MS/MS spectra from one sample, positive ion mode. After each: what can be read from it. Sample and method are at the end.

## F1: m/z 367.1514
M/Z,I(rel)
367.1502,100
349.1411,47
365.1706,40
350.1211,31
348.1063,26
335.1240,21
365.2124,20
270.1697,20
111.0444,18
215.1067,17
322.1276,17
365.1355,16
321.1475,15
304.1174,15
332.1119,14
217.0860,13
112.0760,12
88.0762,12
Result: Ion formula probably C17H23N2O7+. A better scan would help confirm this. Estimated probability 0.76. Elutes at 3.3 min.
Assigned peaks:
- 88.0762 C4H10NO+
- 111.0444 C6H7O2+
- 112.0760 C6H10NO+
- 215.1067 C14H15O2+
- 217.0860 C13H13O3+
- 304.1174 C16H18NO5+ loss of CH5NO2
- 335.1240 C16H19N2O6+ loss of CH4O
- 349.1411 C17H21N2O6+ loss of H2O
- 367.1502 precursor

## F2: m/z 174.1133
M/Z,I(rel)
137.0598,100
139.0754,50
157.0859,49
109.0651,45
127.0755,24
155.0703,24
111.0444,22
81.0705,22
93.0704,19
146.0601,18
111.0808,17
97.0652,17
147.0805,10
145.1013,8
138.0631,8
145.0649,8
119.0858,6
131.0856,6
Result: C8H16NO3+; most likely C8H12O3 as [M+NH4]+. No structure assigned. Estimated probability 0.98. Elutes at 3.3 min.
Assigned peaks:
- 81.0705 C6H9+ loss of C2H7NO3
- 93.0704 C7H9+ loss of CH7NO3
- 97.0652 C6H9O+ loss of C2H7NO2
- 109.0651 C7H9O+ loss of CH7NO2
- 111.0444 C6H7O2+ loss of C2H9NO
- 111.0808 C7H11O+ loss of CH5NO2
- 127.0755 C7H11O2+ loss of CH5NO
- 139.0754 C8H11O2+ loss of H2O + NH3
- 157.0859 C8H13O3+ loss of NH3

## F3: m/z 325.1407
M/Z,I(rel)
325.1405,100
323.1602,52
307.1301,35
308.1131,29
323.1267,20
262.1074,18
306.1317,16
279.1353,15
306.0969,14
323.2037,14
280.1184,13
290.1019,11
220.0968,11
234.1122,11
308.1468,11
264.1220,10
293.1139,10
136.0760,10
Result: Ion formula C15H21N2O6+; adduct and structure open. Estimated probability 0.98. Elutes at 3.3 min.
Assigned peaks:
- 136.0760 C8H10NO+
- 220.0968 C12H14NO3+
- 234.1122 C13H16NO3+ loss of C2H5NO3
- 262.1074 C14H16NO4+ loss of CH5NO2
- 279.1353 C14H19N2O4+ loss of CH2O2
- 280.1184 C14H18NO5+ loss of CH3NO
- 290.1019 C15H16NO5+ loss of H2O + NH3
- 293.1139 C14H17N2O5+ loss of CH4O
- 307.1301 C15H19N2O5+ loss of H2O
- 308.1131 C15H18NO6+ loss of NH3
- 325.1405 precursor

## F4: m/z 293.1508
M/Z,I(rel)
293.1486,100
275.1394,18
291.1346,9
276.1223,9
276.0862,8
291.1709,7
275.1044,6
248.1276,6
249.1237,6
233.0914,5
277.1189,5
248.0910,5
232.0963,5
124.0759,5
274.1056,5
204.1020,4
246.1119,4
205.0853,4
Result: Losses from the precursor: H2O to 275.1394. Elutes at 3.3 min.

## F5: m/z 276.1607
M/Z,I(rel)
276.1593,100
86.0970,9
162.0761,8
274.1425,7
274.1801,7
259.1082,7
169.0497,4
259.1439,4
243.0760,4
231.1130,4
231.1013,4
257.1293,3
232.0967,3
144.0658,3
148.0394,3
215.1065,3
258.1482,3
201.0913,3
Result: Ion formula probably C16H22NO3+. Elutes at 3.3 min.

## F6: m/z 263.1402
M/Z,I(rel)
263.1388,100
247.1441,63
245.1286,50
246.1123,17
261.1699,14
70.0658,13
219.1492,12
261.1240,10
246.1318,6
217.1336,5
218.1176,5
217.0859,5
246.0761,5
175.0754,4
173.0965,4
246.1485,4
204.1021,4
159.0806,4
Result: Ion formula C14H19N2O3+; adduct and structure open. Estimated probability 0.98. Elutes at 3.3 min.
Assigned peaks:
- 70.0658 C4H8N+
- 159.0806 C11H11O+
- 173.0965 C12H13O+ loss of C2H6N2O2
- 175.0754 C11H11O2+ loss of C3H8N2O
- 204.1021 C12H14NO2+ loss of C2H5NO
- 217.0859 C13H13O3+ loss of CH6N2
- 217.1336 C13H17N2O+ loss of CH2O2
- 218.1176 C13H16NO2+ loss of CH3NO
- 219.1492 C13H19N2O+ loss of CO2
- 245.1286 C14H17N2O2+ loss of H2O
- 246.1123 C14H16NO3+ loss of NH3
- 263.1388 precursor

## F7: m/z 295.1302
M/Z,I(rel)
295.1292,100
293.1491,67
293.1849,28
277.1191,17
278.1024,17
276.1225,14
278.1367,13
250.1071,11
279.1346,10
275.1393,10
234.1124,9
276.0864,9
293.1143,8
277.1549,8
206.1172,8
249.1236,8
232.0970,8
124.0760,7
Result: C14H19N2O5+; most likely C14H18N2O5 as [M+H]+. No structure assigned. Elutes at 3.3 min.

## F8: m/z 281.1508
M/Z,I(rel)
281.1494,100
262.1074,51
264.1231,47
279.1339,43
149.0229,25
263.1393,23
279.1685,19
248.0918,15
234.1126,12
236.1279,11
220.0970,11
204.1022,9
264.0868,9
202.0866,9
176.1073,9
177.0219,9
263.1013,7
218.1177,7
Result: Ion formula C14H21N2O4+; adduct and structure open. Estimated probability 0.98. Elutes at 3.3 min.
Assigned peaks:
- 149.0229 C8H5O3+
- 176.1073 C11H14NO+
- 202.0866 C12H12NO2+ loss of C2H9NO2
- 204.1022 C12H14NO2+ loss of C2H7NO2
- 218.1177 C13H16NO2+ loss of CH5NO2
- 220.0970 C12H14NO3+ loss of C2H7NO
- 234.1126 C13H16NO3+ loss of CH5NO
- 236.1279 C13H18NO3+ loss of CH3NO
- 263.1393 C14H19N2O3+ loss of H2O
- 264.1231 C14H18NO4+ loss of NH3
- 281.1494 precursor

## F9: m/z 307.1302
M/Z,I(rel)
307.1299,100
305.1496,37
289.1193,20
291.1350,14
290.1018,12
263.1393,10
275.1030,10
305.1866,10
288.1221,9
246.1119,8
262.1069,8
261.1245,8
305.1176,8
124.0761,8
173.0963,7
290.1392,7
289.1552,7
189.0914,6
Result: Ion formula probably C15H19N2O5+. Estimated probability 0.72. Elutes at 3.3 min.
Assigned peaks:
- 124.0761 C7H10NO+
- 173.0963 C12H13O+
- 189.0914 C12H13O2+
- 261.1245 C14H17N2O3+ loss of CH2O2
- 262.1069 C14H16NO4+ loss of CH3NO
- 263.1393 C14H19N2O3+ loss of CO2
- 275.1030 C14H15N2O4+ loss of CH4O
- 289.1193 C15H17N2O4+ loss of H2O
- 290.1018 C15H16NO5+ loss of NH3
- 307.1299 precursor

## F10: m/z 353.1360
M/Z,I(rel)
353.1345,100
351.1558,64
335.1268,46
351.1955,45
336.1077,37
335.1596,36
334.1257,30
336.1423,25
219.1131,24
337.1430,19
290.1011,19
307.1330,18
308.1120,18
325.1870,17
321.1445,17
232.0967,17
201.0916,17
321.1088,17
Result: Losses from the precursor: CH4O to 321.1088. Elutes at 3.3 min.

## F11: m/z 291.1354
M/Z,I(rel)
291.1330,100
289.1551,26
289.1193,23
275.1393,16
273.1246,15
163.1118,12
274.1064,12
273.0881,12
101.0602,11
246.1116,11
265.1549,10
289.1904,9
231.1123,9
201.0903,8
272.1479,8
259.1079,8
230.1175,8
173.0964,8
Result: Ion formula C15H19N2O4+; adduct and structure open. A better scan would help confirm this. Elutes at 3.3 min.

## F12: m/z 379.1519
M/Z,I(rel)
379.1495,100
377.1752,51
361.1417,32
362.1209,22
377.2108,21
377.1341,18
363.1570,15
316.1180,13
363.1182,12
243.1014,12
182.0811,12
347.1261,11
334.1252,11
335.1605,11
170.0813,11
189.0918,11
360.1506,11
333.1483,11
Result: Losses from the precursor: H2O to 361.1417, CH4O to 347.1261, CO2 to 335.1605. Elutes at 3.4 min.

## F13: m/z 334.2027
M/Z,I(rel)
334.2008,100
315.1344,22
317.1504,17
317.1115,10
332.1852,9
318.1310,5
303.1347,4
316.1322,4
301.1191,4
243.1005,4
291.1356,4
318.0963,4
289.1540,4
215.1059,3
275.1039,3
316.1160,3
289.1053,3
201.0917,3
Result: Ion formula probably C19H28NO4+. Elutes at 3.4 min.

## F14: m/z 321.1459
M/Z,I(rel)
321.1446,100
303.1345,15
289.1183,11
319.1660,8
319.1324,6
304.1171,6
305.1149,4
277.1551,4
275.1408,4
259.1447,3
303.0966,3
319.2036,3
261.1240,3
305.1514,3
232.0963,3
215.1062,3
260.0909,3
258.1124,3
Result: C16H21N2O5+; most likely C16H20N2O5 as [M+H]+. No structure assigned. Estimated probability 0.85. Elutes at 3.4 min.
Assigned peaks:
- 258.1124 C15H16NO3+ loss of CH5NO2
- 259.1447 C15H19N2O2+ loss of CH2O3
- 261.1240 C14H17N2O3+ loss of C2H4O2
- 275.1408 C15H19N2O3+ loss of CH2O2
- 277.1551 C15H21N2O3+ loss of CO2
- 289.1183 C15H17N2O4+ loss of CH4O
- 303.1345 C16H19N2O4+ loss of H2O
- 305.1149 C15H17N2O5+ loss of CH4
- 321.1446 precursor
Possible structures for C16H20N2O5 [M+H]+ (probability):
- COCCNC(=O)c1onc(-c2ccc(OC)cc2)c1C(C)O (0.36)
- COCCNC(=O)c1c(-c2ccc(OC)cc2)noc1C(C)O (0.13)
- Formylfusarochromanone, CC1(C)CC(=O)c2c(ccc(C(=O)CC(CO)NC=O)c2N)O1 (0.04)
- none of these (0.47)

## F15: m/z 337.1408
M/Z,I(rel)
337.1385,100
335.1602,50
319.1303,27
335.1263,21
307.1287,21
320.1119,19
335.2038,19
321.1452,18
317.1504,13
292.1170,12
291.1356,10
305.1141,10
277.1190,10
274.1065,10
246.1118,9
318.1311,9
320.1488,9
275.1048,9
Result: Ion formula probably C16H21N2O6+. Elutes at 3.4 min.

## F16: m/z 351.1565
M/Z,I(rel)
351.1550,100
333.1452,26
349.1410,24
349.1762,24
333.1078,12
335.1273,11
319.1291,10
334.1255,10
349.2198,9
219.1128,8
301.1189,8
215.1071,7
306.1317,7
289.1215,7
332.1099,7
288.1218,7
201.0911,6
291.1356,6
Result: Ion formula probably C17H23N2O6+. Elutes at 3.4 min.

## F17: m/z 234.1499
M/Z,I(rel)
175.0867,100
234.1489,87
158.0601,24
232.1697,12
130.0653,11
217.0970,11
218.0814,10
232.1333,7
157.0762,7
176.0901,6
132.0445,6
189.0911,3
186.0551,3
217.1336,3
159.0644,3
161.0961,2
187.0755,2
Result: Ion formula probably C14H20NO2+. A better scan would help confirm this. Much of the strong signal is not assigned to this ion. Elutes at 3.4 min.

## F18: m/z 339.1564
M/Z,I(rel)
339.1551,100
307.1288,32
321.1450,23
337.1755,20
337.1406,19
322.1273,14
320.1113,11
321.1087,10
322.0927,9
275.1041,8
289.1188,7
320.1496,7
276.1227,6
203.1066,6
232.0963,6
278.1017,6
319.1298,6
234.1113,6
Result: C16H23N2O6+; most likely C16H19NO6 as [M+NH4]+. No structure assigned. A better scan would help confirm this. Estimated probability 0.81. Elutes at 3.4 min.
Assigned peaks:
- 203.1066 C13H15O2+
- 275.1041 C14H15N2O4+ loss of C2H8O2
- 276.1227 C15H18NO4+ loss of CH5NO2
- 278.1017 C14H16NO5+ loss of C2H7NO
- 289.1188 C15H17N2O4+ loss of CH6O2
- 307.1288 C15H19N2O5+ loss of CH4O
- 321.1450 C16H21N2O5+ loss of H2O
- 339.1551 precursor

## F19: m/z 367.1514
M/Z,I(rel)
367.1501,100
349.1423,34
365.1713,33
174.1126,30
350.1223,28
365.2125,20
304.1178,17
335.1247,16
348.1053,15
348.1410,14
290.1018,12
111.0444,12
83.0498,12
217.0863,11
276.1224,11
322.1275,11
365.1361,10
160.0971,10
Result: Ion formula probably C17H23N2O7+. A better scan would help confirm this. Estimated probability 0.79. Elutes at 3.4 min.
Assigned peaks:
- 83.0498 C5H7O+
- 111.0444 C6H7O2+
- 160.0971 C7H14NO3+
- 174.1126 C8H16NO3+
- 217.0863 C13H13O3+
- 290.1018 C15H16NO5+ loss of C2H7NO2
- 304.1178 C16H18NO5+ loss of CH5NO2
- 335.1247 C16H19N2O6+ loss of CH4O
- 349.1423 C17H21N2O6+ loss of H2O
- 367.1501 precursor

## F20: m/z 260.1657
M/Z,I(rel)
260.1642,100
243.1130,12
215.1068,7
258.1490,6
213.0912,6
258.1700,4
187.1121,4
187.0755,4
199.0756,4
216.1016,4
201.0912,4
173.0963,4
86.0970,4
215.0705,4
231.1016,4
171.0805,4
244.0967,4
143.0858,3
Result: Ion formula probably C16H22NO2+. Estimated probability 0.85. Elutes at 3.4 min.
Assigned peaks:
- 86.0970 C5H12N+
- 143.0858 C11H11+
- 171.0805 C12H11O+ loss of C4H11NO
- 173.0963 C12H13O+ loss of C4H9NO
- 187.0755 C12H11O2+ loss of C4H11N
- 187.1121 C13H15O+ loss of C3H7NO
- 201.0912 C13H13O2+ loss of C3H9N
- 215.1068 C14H15O2+ loss of C2H7N
- 216.1016 C13H14NO2+ loss of C3H8
- 260.1642 precursor
Possible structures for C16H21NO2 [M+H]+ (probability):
- Ramelteon, CCC(=O)NCCC1CCc2ccc3c(c21)CCO3 (0.06)
- Cc1c2c(c(C=CCN)c3c1OC(C)C3)OC(C)C2 (0.05)
- none of these (0.89)

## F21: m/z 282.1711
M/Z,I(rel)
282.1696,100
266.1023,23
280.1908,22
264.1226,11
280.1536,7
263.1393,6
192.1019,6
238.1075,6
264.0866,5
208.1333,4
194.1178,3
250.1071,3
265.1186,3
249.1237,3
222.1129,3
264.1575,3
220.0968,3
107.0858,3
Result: C15H24NO4+; most likely C15H23NO4 as [M+H]+. No structure assigned. Elutes at 3.4 min.

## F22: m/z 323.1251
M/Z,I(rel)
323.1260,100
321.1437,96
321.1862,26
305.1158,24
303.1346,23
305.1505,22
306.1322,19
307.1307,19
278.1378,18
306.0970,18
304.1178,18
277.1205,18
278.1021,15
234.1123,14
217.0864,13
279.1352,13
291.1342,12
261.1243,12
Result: Ion formula probably C15H19N2O6+. A better scan would help confirm this. Elutes at 3.4 min.

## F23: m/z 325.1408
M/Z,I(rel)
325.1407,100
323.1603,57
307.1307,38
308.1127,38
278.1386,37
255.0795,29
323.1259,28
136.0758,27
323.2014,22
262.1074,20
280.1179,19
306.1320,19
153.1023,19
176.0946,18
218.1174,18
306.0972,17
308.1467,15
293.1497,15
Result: Ion formula probably C15H21N2O6+. Elutes at 3.4 min.

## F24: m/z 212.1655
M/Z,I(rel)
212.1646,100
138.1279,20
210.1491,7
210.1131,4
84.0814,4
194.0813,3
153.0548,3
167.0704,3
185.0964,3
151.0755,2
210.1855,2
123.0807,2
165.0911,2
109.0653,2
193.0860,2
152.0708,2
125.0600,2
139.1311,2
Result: C12H22NO2+; most likely C12H21NO2 as [M+H]+. No structure assigned. Elutes at 3.4 min.

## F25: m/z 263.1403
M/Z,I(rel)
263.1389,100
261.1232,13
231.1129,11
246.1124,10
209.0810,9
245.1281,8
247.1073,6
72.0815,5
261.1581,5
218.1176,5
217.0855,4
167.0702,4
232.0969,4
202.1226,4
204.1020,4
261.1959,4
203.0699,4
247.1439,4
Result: Ion formula probably C14H19N2O3+. Estimated probability 0.80. Elutes at 3.4 min.
Assigned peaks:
- 72.0815 C4H10N+
- 167.0702 C9H11O3+ loss of C5H8N2
- 202.1226 C13H16NO+ loss of CH3NO2
- 203.0699 C12H11O3+ loss of C2H8N2
- 204.1020 C12H14NO2+ loss of C2H5NO
- 217.0855 C13H13O3+ loss of CH6N2
- 218.1176 C13H16NO2+ loss of CH3NO
- 231.1129 C13H15N2O2+ loss of CH4O
- 232.0969 C13H14NO3+ loss of CH5N
- 245.1281 C14H17N2O2+ loss of H2O
- 246.1124 C14H16NO3+ loss of NH3
- 247.1073 C13H15N2O3+ loss of CH4
- 263.1389 precursor

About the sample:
Listed for the study as a whole: Synechococcus, environmental samples
MS platform: Q Exactive HF-X
Preparation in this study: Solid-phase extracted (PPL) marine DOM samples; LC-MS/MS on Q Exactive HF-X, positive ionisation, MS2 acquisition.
Sample: method: positive mode, MS2, Q Exactive HF-X
Dataset: DOM Interlab-LCMS 2021 - lab 18
